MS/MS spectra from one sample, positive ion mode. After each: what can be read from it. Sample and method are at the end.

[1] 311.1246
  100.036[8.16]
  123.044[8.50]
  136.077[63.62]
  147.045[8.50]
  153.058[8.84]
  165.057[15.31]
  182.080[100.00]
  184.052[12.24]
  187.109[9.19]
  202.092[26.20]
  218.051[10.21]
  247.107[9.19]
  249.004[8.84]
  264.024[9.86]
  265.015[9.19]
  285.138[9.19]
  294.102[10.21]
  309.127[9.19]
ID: The ion is C14H19N2O6+. Eluted at 45 s.

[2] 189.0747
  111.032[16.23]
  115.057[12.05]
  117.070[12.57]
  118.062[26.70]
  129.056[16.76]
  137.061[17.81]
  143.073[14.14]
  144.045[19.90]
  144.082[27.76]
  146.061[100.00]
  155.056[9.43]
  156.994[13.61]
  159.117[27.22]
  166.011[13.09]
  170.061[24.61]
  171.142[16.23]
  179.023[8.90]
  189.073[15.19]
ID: Small ions: 129.056 C6H9O3+, 117.070 C9H9+. Eluted at 91 s.

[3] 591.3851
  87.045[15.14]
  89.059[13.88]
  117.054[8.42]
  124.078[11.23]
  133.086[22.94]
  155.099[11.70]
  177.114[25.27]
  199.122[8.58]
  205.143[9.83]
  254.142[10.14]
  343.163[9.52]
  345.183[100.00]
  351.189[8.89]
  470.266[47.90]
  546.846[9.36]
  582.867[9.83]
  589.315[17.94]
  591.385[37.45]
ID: Small ions: 89.059 C4H9O2+. Eluted at 227 s.

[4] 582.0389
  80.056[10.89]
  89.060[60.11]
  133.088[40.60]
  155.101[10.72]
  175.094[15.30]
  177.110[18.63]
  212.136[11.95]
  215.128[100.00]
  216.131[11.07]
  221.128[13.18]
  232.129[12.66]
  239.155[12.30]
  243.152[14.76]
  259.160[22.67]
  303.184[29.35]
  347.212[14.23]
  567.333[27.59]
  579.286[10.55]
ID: Small ions: 89.060 C4H9O2+. Commonly read as 89.060 (polyethylene glycol unit), though other structures fit. Eluted at 231 s.

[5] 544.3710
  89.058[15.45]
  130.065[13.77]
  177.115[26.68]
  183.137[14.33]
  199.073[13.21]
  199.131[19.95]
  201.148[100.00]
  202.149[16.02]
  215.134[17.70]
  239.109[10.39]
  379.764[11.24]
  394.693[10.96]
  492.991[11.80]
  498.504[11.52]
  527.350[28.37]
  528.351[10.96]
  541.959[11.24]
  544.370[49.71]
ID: Ion formula probably C25H54NO11+. This spectrum alone may not be enough to confirm it. Eluted at 232 s.

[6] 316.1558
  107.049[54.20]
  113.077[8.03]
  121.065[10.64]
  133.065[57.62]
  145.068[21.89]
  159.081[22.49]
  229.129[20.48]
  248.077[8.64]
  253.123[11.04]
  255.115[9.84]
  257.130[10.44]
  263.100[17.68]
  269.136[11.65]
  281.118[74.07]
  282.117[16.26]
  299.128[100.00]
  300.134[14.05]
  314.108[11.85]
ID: [M+NH4]+ of C18H18O4; a weak lead is Enterolactone, O=C1OCC(Cc2cccc(O)c2)C1Cc1cccc(O)c1 or something close to it. Eluted at 237 s.
Candidates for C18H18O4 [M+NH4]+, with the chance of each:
- Enterolactone, O=C1OCC(Cc2cccc(O)c2)C1Cc1cccc(O)c1 0.26
- other 0.74
Peak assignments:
- 107.049: C7H7O+
- 121.065: C8H9O+ loss of C10H13NO3
- 133.065: C9H9O+ loss of C9H13NO3
- 159.081: C11H11O+ loss of C7H11NO3
- 253.123: C17H17O2+ loss of CH5NO2
- 281.118: C18H17O3+ loss of H2O + NH3
- 299.128: C18H19O4+ loss of NH3

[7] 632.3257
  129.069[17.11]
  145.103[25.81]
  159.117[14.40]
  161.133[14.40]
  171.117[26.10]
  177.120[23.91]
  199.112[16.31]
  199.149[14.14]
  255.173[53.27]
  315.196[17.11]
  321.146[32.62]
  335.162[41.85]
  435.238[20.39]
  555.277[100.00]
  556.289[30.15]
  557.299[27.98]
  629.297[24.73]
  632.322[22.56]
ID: Small ions: 171.117 C13H15+, 161.133 C12H17+, 159.117 C12H15+. Eluted at 311 s.

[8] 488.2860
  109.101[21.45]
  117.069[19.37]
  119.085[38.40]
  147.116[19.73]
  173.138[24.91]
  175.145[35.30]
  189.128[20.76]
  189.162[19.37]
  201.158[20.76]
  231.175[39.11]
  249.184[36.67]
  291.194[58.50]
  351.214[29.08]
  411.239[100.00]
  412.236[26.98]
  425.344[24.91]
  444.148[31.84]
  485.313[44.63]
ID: Ion formula probably C24H42NO9+. This ion alone may not settle the call. Eluted at 313 s.

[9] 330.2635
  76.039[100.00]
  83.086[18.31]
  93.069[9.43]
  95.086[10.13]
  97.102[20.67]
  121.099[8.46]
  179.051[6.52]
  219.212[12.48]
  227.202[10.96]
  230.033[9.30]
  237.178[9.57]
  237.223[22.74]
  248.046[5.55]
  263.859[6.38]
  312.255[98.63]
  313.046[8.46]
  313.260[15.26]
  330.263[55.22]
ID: [M+H]+ of C18H35NO4; a weak lead is 3-hydroxyhexadecanoyl glycine, CCCCCCCCCCCCCC(O)CC(=O)NCC(=O)O or something close to it. This scan alone may not settle the call. Eluted at 360 s.
Candidates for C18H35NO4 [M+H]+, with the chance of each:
- 3-hydroxyhexadecanoyl glycine, CCCCCCCCCCCCCC(O)CC(=O)NCC(=O)O 0.18
- other 0.82
Peak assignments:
- 76.039: C2H6NO2+
- 83.086: C6H11+
- 95.086: C7H11+
- 97.102: C7H13+
- 227.202: C14H27O2+ loss of C4H9NO2
- 312.255: C18H34NO3+ loss of H2O
- 330.263: C18H36NO4+ precursor

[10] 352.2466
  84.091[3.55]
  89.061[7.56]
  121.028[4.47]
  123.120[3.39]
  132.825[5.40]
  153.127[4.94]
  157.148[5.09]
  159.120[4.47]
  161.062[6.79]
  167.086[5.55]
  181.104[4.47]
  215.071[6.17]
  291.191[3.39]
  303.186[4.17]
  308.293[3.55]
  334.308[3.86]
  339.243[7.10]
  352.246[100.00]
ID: The ion is C18H35NNaO4+. This ion alone may not settle the call. Eluted at 362 s.

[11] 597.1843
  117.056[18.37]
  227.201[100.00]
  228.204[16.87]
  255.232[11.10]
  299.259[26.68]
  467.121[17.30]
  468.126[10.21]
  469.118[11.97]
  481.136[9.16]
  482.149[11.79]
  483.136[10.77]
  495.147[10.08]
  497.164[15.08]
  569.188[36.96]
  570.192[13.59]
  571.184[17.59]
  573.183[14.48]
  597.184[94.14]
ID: Mass differences fit CO to 569.188. Small ions: 117.056 C5H9O3+. Candidate ion formulas, none certain: C29H33N4O6S2+ 0.14. Eluted at 403 s.

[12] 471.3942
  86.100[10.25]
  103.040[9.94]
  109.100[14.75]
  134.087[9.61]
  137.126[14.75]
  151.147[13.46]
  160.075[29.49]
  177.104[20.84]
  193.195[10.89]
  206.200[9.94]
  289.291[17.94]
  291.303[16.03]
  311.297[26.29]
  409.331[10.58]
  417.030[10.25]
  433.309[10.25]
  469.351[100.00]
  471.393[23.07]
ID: The ion is C30H51N2O2+. This scan alone may not settle the call. Eluted at 487 s.

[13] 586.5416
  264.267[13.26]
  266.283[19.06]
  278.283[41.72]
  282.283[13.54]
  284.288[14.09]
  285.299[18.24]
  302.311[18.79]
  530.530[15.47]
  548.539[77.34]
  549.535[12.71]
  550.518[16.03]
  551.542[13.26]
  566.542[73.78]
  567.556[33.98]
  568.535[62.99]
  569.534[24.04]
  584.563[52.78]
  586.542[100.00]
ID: Ion formula probably C35H72NO5+. Eluted at 539 s.

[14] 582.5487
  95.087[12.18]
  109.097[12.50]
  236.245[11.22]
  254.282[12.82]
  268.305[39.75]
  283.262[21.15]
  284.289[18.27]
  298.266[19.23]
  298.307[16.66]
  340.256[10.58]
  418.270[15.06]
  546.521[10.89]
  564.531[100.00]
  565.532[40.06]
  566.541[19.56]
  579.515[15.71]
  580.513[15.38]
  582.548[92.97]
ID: The ion is C36H72NO4+. This scan alone may not settle the call. Eluted at 589 s.

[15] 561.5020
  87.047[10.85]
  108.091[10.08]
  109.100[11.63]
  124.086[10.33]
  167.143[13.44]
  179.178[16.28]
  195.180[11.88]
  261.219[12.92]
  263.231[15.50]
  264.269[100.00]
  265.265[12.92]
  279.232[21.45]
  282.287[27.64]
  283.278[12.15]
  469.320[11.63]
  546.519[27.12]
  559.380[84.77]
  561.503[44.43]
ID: Small ions: 167.143 C11H19O+. Eluted at 595 s.

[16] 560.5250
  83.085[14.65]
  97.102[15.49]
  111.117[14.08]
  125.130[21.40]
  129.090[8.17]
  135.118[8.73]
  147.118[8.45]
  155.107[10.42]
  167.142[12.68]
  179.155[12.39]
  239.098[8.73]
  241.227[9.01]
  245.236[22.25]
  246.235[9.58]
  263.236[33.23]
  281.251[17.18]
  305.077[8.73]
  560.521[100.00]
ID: Small ions: 155.107 C9H15O2+, 111.117 C8H15+, 97.102 C7H13+, 83.085 C6H11+. Eluted at 625 s.

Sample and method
Species: Homo sapiens
Instrument: maXis impact HD
Study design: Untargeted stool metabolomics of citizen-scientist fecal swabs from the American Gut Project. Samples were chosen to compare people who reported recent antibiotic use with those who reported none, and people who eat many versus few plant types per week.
Material: stool (fecal swab)
Extract: 90% ethanol-water
Method: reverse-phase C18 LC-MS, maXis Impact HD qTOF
Dataset: American Gut Phase 1 - Metabolomics
Repository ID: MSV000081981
